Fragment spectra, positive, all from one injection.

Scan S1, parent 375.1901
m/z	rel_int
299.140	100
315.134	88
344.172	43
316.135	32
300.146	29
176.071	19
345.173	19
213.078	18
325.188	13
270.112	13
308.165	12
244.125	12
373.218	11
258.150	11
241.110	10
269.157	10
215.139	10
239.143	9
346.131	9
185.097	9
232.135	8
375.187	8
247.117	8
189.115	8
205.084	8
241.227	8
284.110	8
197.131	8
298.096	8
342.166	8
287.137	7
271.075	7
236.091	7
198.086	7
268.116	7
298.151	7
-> [M+H]+ of C20H26N2O5; a weak lead is CCC1NC2CC3(C(=O)N(OC)c4cc(OC)ccc43)C3OCC2C1C3O or something close to it. A better scan would help confirm this. RT = 208 s.
Possible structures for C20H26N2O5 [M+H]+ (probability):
  CCC1NC2CC3(C(=O)N(OC)c4cc(OC)ccc43)C3OCC2C1C3O 0.35
  other 0.65
Annotated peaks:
  176.071 C10H10NO2+
  197.131 C15H17+
  213.078 C13H11NO2+•
  215.139 C10H19N2O3+
  236.091 C12H14NO4+
  239.143 C17H19O+
  241.110 C15H15NO2+•
  244.125 C19H16+•
  270.112 C16H16NO3+
  299.140 C17H19N2O3+ (loss of C3H8O2)
  300.146 C17H20N2O3+•
  315.134 C17H19N2O4+ (loss of C3H8O)
  344.172 C19H24N2O4+•
  375.187 precursor

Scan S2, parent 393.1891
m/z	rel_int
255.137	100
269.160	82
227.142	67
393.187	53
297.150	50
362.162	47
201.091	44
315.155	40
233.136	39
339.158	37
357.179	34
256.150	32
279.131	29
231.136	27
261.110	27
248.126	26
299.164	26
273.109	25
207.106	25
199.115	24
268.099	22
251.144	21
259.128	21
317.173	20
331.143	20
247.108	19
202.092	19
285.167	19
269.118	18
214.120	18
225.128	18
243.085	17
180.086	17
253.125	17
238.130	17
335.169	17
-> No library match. No formula scored well. Losses from the precursor: 3 H2O to 339.158, C6H10O5 to 231.136. RT = 209 s

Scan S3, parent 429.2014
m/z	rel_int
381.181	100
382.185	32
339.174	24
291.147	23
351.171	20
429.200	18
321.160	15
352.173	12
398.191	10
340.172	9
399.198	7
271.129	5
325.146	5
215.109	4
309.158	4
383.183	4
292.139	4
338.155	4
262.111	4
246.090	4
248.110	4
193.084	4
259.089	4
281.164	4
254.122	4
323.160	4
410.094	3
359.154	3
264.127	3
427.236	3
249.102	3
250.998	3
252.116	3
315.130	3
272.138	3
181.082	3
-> Tentative composition C23H29N2O6+. RT = 215 s.
Annotated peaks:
  271.129 C12H19N2O5+
  291.147 C16H21NO4+•
  321.160 C20H21N2O2+
  351.171 C21H23N2O3+ (loss of C2H6O3)
  381.181 C22H25N2O4+ (loss of CH4O2)
  429.200 precursor

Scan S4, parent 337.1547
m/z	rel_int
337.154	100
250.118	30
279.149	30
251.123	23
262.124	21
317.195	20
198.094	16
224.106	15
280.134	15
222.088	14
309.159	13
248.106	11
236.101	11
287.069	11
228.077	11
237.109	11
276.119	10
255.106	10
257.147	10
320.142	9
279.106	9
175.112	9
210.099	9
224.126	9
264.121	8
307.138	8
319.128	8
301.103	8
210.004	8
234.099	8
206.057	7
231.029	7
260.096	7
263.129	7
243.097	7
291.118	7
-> Tentative composition C20H21N2O3+. RT = 213 s

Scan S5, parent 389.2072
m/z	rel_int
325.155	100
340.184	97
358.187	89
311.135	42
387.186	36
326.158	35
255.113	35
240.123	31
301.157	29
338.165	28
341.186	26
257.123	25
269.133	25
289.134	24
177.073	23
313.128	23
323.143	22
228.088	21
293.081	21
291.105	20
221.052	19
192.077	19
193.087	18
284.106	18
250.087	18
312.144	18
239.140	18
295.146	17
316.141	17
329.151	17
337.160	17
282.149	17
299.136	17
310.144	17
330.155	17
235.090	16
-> Tentative composition C21H29N2O5+. RT = 212 s

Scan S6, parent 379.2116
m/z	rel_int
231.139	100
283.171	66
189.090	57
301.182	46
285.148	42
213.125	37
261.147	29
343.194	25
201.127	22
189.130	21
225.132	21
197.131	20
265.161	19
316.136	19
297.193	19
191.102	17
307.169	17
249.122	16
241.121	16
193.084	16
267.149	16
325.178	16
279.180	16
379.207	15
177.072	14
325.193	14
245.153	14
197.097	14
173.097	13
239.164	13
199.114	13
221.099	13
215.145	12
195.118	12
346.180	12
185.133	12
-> Ion C21H31O6+, likely [M+H]+ of C21H30O6; structure open. RT = 211 s

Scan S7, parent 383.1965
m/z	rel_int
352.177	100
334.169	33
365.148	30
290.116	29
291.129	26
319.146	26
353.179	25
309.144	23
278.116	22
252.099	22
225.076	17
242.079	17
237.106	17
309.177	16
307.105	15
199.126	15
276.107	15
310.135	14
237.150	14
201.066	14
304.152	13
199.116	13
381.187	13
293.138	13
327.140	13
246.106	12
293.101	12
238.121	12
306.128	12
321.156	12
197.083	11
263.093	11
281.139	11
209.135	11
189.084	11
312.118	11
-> Tentative composition C22H27N2O4+. RT = 209 s

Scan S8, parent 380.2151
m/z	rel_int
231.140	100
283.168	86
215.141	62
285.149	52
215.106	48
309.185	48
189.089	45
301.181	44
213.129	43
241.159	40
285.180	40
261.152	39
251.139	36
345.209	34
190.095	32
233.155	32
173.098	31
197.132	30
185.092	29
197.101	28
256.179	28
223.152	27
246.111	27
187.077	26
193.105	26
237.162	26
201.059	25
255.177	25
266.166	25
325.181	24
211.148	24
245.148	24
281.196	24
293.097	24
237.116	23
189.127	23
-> Tentative composition C21H31O6+. What was isolated is the M+1 isotope of that ion. RT = 212 s

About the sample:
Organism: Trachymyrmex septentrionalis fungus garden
Acquired on: maXis
Extract: dichloromethane/methanol
Method: C18 reversed phase, ESI, maXis Q-TOF
Material: fungus garden
Study: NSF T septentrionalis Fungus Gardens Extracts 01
